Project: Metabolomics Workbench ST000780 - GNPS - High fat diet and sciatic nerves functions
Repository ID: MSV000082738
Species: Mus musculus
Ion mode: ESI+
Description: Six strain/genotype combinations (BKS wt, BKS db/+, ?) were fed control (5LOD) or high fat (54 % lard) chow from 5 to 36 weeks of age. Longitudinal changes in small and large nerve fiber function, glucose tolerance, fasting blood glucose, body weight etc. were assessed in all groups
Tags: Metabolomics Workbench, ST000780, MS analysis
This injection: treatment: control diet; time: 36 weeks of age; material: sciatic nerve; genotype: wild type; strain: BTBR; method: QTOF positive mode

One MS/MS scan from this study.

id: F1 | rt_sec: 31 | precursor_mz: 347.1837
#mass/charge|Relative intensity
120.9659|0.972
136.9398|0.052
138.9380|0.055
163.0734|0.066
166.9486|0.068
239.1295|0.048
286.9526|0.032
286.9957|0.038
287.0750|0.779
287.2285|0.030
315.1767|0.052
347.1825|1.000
Tentative composition C18H28NaO5+. The call may need more than this one scan. Much of the strong signal is not assigned to this ion.
